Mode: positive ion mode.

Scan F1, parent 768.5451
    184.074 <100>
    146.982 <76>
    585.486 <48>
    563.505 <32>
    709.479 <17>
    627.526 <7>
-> The ion is C43H77NO8P+. Class: Glycerophospholipids. The selected precursor is its M+2 isotope peak. Estimated probability 0.94. RT 1167 s.

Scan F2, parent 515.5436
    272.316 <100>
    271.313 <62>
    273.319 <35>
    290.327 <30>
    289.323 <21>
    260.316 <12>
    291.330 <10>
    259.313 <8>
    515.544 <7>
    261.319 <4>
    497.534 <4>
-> Likely inorganic or metal-containing ion. This scan alone may not settle the call. Estimated probability 0.78. RT 1193 s.

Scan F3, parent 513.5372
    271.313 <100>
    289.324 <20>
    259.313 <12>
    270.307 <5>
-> Likely inorganic or metal-containing ion. This scan alone may not settle the call. Estimated probability 0.78. RT 1197 s.

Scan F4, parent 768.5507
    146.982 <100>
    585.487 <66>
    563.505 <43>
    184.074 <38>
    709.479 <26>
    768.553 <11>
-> Neutral losses: C3H9N to 709.479. C41H80NNaO8P+; most likely C41H80NO8P as [M+Na]+. No structure assigned. Class: Glycerophospholipids. Estimated probability 0.74. RT 1176 s.

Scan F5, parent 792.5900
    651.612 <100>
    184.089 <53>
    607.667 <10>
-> Best ion formula, uncertain: C46H83NO7P+. This scan alone may not settle the call. RT 1178 s.

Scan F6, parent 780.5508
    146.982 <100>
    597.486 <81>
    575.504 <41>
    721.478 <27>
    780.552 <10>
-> Neutral losses: C3H9N to 721.478. C42H80NNaO8P+; most likely C42H80NO8P as [M+Na]+. No structure assigned. Class: Glycerophospholipids. Estimated probability 0.83. RT 1147 s.

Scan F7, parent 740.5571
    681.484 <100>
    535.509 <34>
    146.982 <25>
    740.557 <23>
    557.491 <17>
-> Neutral losses: C3H9N to 681.484. Tentatively the lipid PC O-32:1 (C40H80NO7P, [M+Na]+). Estimated probability 0.55. RT 1208 s.

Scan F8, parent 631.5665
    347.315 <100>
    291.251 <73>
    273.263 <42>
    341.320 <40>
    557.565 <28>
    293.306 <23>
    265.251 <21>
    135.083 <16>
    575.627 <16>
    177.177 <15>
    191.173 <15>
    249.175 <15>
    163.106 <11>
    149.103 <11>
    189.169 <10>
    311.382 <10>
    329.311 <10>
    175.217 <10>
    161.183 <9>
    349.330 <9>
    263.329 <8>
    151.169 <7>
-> Neutral losses: C2H2O3 to 557.565. Best ion formula, uncertain: C41H75O4+. RT 1165 s.

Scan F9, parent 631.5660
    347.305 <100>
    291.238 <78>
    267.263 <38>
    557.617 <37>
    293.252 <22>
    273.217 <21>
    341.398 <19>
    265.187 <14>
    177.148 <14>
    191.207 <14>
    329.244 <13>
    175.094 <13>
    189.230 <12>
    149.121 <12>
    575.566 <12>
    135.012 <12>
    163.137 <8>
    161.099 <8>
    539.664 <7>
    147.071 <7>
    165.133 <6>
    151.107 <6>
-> Best ion formula, uncertain: C41H75O4+. This scan alone may not settle the call. Much of the strong signal is not assigned to this ion. RT 1157 s.

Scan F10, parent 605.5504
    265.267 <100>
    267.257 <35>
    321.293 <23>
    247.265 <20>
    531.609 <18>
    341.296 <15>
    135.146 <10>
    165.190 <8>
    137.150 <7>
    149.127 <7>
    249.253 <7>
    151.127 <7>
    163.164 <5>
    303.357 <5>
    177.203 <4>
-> Best ion formula, uncertain: C39H73O4+. Much of the strong signal is not assigned to this ion. RT 1156 s.

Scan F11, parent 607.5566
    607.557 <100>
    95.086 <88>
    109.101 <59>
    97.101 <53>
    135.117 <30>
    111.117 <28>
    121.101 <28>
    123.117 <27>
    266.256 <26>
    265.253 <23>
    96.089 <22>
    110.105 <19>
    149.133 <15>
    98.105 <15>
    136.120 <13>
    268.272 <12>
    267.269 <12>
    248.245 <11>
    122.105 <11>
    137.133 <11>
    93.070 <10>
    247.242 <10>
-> Best ion formula, uncertain: C39H73O4+. The selected precursor is its M+2 isotope peak. Estimated probability 0.50. RT 1140 s.

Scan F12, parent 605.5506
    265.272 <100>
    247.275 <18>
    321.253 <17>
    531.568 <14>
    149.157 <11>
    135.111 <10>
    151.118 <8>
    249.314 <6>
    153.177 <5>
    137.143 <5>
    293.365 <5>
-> Best ion formula, uncertain: C39H73O4+. This scan alone may not settle the call. Much of the strong signal is not assigned to this ion. RT 1146 s.

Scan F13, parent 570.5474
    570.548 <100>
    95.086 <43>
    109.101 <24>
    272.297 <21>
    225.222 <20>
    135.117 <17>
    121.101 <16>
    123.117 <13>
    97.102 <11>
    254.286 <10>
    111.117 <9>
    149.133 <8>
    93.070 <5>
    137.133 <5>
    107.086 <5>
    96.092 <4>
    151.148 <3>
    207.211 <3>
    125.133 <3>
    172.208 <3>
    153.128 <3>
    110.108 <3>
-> By mass alone: 135.117 C10H15+, 109.101 C8H13+, 95.086 C7H11+. Formula: undetermined. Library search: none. RT 1199 s.

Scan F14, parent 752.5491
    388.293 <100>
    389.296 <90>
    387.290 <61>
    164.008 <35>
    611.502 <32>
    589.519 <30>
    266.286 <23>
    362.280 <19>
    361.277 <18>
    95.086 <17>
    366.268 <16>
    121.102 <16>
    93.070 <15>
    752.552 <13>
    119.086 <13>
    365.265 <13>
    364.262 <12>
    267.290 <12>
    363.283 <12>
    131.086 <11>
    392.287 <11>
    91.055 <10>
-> By mass alone: 121.102 C9H13+, 95.086 C7H11+, 93.070 C7H9+. Formula: undetermined. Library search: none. RT 1224 s.

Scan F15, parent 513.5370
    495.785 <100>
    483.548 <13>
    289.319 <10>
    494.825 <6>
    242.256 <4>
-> Likely inorganic or metal-containing ion. Estimated probability 0.80. RT 1188 s.

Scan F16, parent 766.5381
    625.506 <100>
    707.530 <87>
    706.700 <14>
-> The ion is C43H77NO8P+. This scan alone may not settle the call. RT 1206 s.

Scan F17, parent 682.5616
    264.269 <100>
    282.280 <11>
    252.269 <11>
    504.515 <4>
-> Likely the lipid HexCer 34:1;O2 (C40H77NO8, [M+H-H2O]+). Estimated probability 0.81. RT 1150 s.

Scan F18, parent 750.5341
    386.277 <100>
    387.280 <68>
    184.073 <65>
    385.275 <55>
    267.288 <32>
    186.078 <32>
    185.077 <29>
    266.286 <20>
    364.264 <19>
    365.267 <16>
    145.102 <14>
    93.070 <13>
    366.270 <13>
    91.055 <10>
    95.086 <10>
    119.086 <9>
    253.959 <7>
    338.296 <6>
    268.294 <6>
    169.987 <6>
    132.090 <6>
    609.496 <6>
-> By mass alone: 95.086 C7H11+, 93.070 C7H9+, 91.055 C7H7+. Formula: undetermined. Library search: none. RT 1186 s.

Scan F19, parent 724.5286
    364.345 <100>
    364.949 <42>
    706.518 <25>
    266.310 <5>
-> Neutral losses: H2O to 706.518. The ion is C41H75NO7P+. This scan alone may not settle the call. Much of the strong signal is not assigned to this ion. RT 1213 s.

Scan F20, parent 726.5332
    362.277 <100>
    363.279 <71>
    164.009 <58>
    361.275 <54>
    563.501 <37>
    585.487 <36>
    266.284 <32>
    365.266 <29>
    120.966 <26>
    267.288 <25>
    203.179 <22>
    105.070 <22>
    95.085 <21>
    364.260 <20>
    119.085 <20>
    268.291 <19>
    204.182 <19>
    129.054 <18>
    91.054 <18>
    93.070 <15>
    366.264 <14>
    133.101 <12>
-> Best ion formula, uncertain: C41H75NO7P+. The selected precursor is its M+2 isotope peak. RT 1217 s.

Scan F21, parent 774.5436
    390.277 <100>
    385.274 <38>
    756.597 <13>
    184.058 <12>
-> Best ion formula, uncertain: C45H77NO7P+. Class: Glycerophospholipids. Estimated probability 0.85. RT 1196 s.

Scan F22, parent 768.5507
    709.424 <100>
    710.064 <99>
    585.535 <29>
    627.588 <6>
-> Best ion formula, uncertain: C41H80NNaO8P+. This scan alone may not settle the call. Much of the strong signal is not assigned to this ion. RT 1176 s.

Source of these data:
Source: Homo sapiens
Acquired on: LTQ Orbitrap Velos
Study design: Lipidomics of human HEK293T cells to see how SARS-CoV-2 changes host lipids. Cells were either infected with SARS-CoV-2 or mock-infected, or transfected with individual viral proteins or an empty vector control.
Treatment: viral protein NSP8 plasmid
Time: 48 h
Strain: HEK293T
Material: cells
Dataset: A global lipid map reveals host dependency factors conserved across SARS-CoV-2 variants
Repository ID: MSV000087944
